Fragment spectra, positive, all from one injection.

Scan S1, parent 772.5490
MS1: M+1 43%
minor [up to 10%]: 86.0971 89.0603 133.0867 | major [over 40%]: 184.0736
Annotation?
Probably PC 34:3;O, C42H78NO9P, as [M+H]+. Estimated probability 0.84. tR 445 s.
Peak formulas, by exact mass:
184.0736 C5H15NO4P+
86.0971 C5H12N+

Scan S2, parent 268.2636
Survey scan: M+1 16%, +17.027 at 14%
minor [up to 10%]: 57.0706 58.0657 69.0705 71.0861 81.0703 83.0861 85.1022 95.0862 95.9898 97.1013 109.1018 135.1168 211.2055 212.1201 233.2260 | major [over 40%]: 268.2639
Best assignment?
The ion is C17H34NO+. Estimated probability 1.00. tR 445 s.
Peak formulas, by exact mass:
268.2639 precursor
211.2055 C14H27O+
135.1168 C10H15+
109.1018 C8H13+
97.1013 C7H13+
95.0862 C7H11+
85.1022 C6H13+
83.0861 C6H11+
81.0703 C6H9+
71.0861 C5H11+
69.0705 C5H9+
58.0657 C3H8N+
57.0706 C4H9+

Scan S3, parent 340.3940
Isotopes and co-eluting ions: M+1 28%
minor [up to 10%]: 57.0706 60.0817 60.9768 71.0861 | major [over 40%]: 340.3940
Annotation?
Best ion formula, uncertain: C23H50N+. Estimated probability 0.70. tR 446 s.
Peak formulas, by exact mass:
340.3940 precursor
71.0861 C5H11+
60.0817 C3H10N+
57.0706 C4H9+

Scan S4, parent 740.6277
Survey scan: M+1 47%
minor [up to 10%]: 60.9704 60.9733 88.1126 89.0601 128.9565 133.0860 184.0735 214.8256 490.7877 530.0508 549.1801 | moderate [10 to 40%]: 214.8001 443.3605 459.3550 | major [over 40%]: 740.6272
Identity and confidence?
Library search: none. Formula: undetermined. Small ions: 89.0601 C4H9O2+, 88.1126 C5H14N+. tR 446 s.

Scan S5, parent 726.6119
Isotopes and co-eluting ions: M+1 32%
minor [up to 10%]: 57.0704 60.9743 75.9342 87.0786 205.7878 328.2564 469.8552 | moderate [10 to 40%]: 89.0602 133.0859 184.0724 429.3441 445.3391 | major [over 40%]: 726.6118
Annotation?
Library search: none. Formula: undetermined. Small ions: 89.0602 C4H9O2+, 57.0704 C4H9+. tR 447 s.

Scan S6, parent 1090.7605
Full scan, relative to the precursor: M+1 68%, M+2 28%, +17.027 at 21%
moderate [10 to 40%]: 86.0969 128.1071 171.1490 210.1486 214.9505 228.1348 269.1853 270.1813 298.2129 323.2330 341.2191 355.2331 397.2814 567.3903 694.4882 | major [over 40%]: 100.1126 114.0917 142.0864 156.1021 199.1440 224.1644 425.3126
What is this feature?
C55H100N11O11+; most likely C55H99N11O11 as [M+H]+. No structure assigned. Estimated probability 0.78. tR 448 s.
Peak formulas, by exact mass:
298.2129 C15H28N3O3+
270.1813 C13H24N3O3+
228.1348 C10H18N3O3+
210.1486 C10H18N4O+•
199.1440 C10H19N2O2+
171.1490 C9H19N2O+
156.1021 C8H14NO2+
142.0864 C7H12NO2+
128.1071 C7H14NO+
114.0917 C6H12NO+
100.1126 C6H14N+
86.0969 C5H12N+
Candidates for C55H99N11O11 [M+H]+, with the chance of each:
CCC1NC(=O)CN(C)C(=O)C(C(C)C)N(C)C(=O)C(CC(C)C)N(C)C(=O)C(CC(C)C)N(C)C(=O)C(C)NC(=O)C(C)NC(=O)C(CC(C)C)N(C)C(=O)C(C(C)C)NC(=O)C(CC(C)C)N(C)C(=O)CN(C)C1=O, p=17%
something else, p=83%

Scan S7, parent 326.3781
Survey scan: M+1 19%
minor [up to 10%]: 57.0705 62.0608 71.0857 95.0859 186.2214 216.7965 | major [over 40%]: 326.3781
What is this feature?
The ion is C22H48N+. tR 448 s.

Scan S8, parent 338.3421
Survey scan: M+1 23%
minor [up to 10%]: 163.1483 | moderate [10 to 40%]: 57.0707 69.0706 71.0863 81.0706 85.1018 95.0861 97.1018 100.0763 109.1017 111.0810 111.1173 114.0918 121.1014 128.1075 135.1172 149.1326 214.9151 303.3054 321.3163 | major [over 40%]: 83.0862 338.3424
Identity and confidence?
C22H44NO+; most likely C22H43NO as [M+H]+. No structure assigned. Estimated probability 0.95. tR 449 s.
Peak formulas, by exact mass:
338.3424 precursor
321.3163 C22H41O+
303.3054 C22H39+
163.1483 C12H19+
149.1326 C11H17+
135.1172 C10H15+
128.1075 C7H14NO+
121.1014 C9H13+
114.0918 C6H12NO+
111.1173 C8H15+
111.0810 C7H11O+
109.1017 C8H13+
100.0763 C5H10NO+
97.1018 C7H13+
95.0861 C7H11+
85.1018 C6H13+
83.0862 C6H11+
81.0706 C6H9+
71.0863 C5H11+
69.0706 C5H9+
57.0707 C4H9+

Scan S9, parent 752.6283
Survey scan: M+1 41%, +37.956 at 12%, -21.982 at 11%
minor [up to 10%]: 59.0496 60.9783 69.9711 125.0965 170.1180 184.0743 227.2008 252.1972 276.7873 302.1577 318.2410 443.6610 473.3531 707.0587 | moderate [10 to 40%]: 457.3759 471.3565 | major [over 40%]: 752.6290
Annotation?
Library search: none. Formula: undetermined. Small ions: 125.0965 C8H13O+, 59.0496 C3H7O+. tR 449 s.

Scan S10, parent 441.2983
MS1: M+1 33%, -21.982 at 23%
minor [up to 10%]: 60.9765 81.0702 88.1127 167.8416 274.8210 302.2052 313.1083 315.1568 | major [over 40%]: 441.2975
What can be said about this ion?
C26H42NaO4+; most likely C26H42O4 as [M+Na]+. No structure assigned. tR 450 s.

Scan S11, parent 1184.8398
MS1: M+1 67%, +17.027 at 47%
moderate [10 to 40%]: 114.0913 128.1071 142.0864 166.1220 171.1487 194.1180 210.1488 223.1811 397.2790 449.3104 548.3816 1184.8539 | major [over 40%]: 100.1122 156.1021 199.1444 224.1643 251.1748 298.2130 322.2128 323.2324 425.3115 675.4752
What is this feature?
Tentatively CC=CCC(C)C=C1C(=O)NC(CC)C(=O)N(C)CC(=O)N(C)C(CC(C)C)C(=O)NC(C(C)C)C(=O)N(C)C(CC(C)C)C(=O)NC(C)C(=O)NC(C)C(=O)N(C)C(CC(C)C)C(=O)N(C)C(CC(C)C)C(=O)N(C)C(C(C)C)C(=O)N1C or a related isomer (C62H109N11O11, [M+H]+). Estimated probability 0.52. tR 456 s.
Peak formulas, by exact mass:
1184.8539 precursor
323.2324 C14H27N8O+
322.2128 C17H28N3O3+
298.2130 C15H28N3O3+
223.1811 C13H23N2O+
210.1488 C12H20NO2+
199.1444 C10H19N2O2+
194.1180 C11H16NO2+
166.1220 C8H14N4+•
156.1021 C8H14NO2+
142.0864 C7H12NO2+
128.1071 C7H14NO+
114.0913 C6H12NO+
100.1122 C6H14N+
Candidates, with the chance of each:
CC=CCC(C)C=C1C(=O)NC(CC)C(=O)N(C)CC(=O)N(C)C(CC(C)C)C(=O)NC(C(C)C)C(=O)N(C)C(CC(C)C)C(=O)NC(C)C(=O)NC(C)C(=O)N(C)C(CC(C)C)C(=O)N(C)C(CC(C)C)C(=O)N(C)C(C(C)C)C(=O)N1C as [M+H]+, p=21%
CC=CCC(C)C1CC(C)C2C(=O)N(C)C1C(=O)NC(CC)C(=O)N(C)CC(=O)N(C)C(CC(C)C)C(=O)NC(C(C)C)C(=O)N(C)C(CC(C)C)C(=O)NC(C)C(=O)NC(C)C(=O)N(C)C(CC(C)C)C(=O)N(C)C(CC(C)C)C(=O)N2C as [M+H]+, p=5%
Isocyclosporin A, CC=CCC(C)C1OC(=O)C(C(C)C)N(C)C(=O)C(CC(C)C)N(C)C(=O)C(CC(C)C)N(C)C(=O)C(C)NC(=O)C(C)NC(=O)C(CC(C)C)N(C)C(=O)C(C(C)C)NC(=O)C(CC(C)C)N(C)C(=O)CN(C)C(=O)C(CC)NC(=O)C1NC as [M+H-H2O]+, p=3%
something else, p=71%

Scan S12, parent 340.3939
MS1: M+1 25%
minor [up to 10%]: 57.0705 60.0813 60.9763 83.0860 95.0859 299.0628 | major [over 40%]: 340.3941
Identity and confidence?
Best ion formula, uncertain: C23H50N+. Likely class: Organonitrogen compounds. A better scan would help confirm this. Estimated probability 0.85. tR 459 s.
Peak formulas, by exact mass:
340.3941 precursor
83.0860 C6H11+
60.0813 C3H10N+
57.0705 C4H9+

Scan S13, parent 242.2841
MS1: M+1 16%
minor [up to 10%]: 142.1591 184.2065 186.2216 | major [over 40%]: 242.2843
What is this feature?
[M]+ of C16H36N; probably Tetrabutylammonium, CCCC[N+](CCCC)(CCCC)CCCC or a near isomer. Estimated probability 0.88. tR 460 s.
Peak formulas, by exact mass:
242.2843 precursor
186.2216 C12H28N+
184.2065 C12H26N+
142.1591 C9H20N+
Candidates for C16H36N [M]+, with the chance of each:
Tetrabutylammonium, CCCC[N+](CCCC)(CCCC)CCCC, p=48%
something else, p=52%

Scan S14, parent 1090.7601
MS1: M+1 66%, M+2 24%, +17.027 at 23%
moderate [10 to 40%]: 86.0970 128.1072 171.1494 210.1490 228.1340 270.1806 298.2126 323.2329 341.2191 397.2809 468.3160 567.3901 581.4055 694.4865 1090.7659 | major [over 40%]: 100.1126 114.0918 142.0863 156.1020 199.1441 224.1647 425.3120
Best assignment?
C55H100N11O11+; most likely C55H99N11O11 as [M+H]+. No structure assigned. Estimated probability 0.78. tR 460 s.
Peak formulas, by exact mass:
1090.7659 precursor
228.1340 C8H16N6O2+•
224.1647 C13H22NO2+
210.1490 C12H20NO2+
199.1441 C10H19N2O2+
171.1494 C9H19N2O+
156.1020 C8H14NO2+
142.0863 C7H12NO2+
128.1072 C7H14NO+
114.0918 C6H12NO+
100.1126 C6H14N+
86.0970 C5H12N+
Candidates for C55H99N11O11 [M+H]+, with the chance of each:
CCC1NC(=O)CN(C)C(=O)C(C(C)C)N(C)C(=O)C(CC(C)C)N(C)C(=O)C(CC(C)C)N(C)C(=O)C(C)NC(=O)C(C)NC(=O)C(CC(C)C)N(C)C(=O)C(C(C)C)NC(=O)C(CC(C)C)N(C)C(=O)CN(C)C1=O, p=17%
something else, p=83%

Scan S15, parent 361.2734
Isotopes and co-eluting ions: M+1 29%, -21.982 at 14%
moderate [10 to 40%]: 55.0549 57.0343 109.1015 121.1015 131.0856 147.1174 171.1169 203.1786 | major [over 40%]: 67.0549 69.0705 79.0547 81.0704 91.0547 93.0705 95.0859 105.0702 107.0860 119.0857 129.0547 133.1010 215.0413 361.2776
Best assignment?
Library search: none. Formula: undetermined. Small ions: 171.1169 C13H15+, 147.1174 C11H15+, 133.1010 C10H13+, 131.0856 C10H11+, 121.1015 C9H13+, 119.0857 C9H11+, 109.1015 C8H13+, 107.0860 C8H11+, 105.0702 C8H9+, 95.0859 C7H11+, 93.0705 C7H9+, 91.0547 C7H7+, 81.0704 C6H9+, 79.0547 C6H7+, 69.0705 C5H9+, 67.0549 C5H7+, 57.0343 C3H5O+, 55.0549 C4H7+. tR 462 s.

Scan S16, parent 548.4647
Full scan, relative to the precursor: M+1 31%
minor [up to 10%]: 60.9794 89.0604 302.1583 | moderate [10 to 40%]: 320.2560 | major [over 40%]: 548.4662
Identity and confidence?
C32H63NNaO4+; most likely C32H63NO4 as [M+Na]+. No structure assigned. Estimated probability 0.77. tR 462 s.
Peak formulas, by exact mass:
548.4662 precursor
320.2560 C18H35NNaO2+
Candidates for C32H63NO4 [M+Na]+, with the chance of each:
CCCCCCCCCCCCCC(=O)OC(CCCCCCCCCCC)CC(=O)NCCCCO, p=7%
2-(2-tetradecanoyloxyethylamino)ethyl tetradecanoate, CCCCCCCCCCCCCC(=O)OCCNCCOC(=O)CCCCCCCCCCCCC, p=4%
something else, p=89%

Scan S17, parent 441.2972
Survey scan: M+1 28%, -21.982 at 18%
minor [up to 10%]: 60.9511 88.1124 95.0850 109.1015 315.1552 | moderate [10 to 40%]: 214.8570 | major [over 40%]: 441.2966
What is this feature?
The ion is C26H42NaO4+. A better scan would help confirm this. tR 463 s.

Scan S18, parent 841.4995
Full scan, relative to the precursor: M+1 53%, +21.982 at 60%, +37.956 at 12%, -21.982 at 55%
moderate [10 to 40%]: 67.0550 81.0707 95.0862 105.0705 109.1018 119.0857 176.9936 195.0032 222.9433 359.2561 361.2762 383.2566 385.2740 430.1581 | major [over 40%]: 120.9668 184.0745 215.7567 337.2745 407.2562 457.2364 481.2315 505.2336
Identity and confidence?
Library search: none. Formula: undetermined. Small ions: 119.0857 C9H11+, 109.1018 C8H13+, 105.0705 C8H9+, 95.0862 C7H11+, 81.0707 C6H9+, 67.0550 C5H7+. tR 464 s.

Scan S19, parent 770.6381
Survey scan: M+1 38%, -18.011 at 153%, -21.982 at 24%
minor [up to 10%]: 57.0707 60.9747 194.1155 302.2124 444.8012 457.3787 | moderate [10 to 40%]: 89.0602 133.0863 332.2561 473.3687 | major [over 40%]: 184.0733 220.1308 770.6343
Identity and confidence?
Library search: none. Formula: undetermined. Small ions: 133.0863 C6H13O3+, 89.0602 C4H9O2+. tR 467 s.

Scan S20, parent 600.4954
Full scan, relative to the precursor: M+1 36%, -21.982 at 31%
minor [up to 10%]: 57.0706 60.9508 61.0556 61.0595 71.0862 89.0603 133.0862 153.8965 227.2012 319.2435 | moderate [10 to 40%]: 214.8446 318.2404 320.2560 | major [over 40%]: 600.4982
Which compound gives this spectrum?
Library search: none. Formula: undetermined. Small ions: 133.0862 C6H13O3+, 89.0603 C4H9O2+, 71.0862 C5H11+, 57.0706 C4H9+. tR 469 s.

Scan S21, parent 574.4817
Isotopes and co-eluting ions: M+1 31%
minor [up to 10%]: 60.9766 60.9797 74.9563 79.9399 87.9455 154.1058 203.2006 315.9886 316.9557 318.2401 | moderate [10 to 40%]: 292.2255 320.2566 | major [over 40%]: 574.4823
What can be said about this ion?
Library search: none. Ranked ion formulas (unconfirmed): C34H65NNaO4+ (score 0.09, explains 59%). tR 473 s.

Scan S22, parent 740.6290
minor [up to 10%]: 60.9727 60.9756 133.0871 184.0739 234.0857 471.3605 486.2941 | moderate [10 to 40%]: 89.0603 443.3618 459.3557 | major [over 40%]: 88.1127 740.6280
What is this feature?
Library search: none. Formula: undetermined. Small ions: 133.0871 C6H13O3+, 89.0603 C4H9O2+, 88.1127 C5H14N+. The spectrum may be mixed. tR 473 s.

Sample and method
Organism or sample type: Mus musculus
Mass spectrometer: Thermo Q Exactive HF-X Orbitrap
Study design: Mice carrying the p53 K316P mutation, which shifts p53 toward the cytoplasm, show higher liver lipid levels. Liver lipidomics compared four wild type and four K316P mutant mice to probe the mechanism.
Material: liver
Genotype: p53 K316P mutant
Extract: water/methanol/MTBE liquid-liquid partition
Strain: C57BL/6J
Method: reversed phase C18 lipidomics, positive/negative switching
Data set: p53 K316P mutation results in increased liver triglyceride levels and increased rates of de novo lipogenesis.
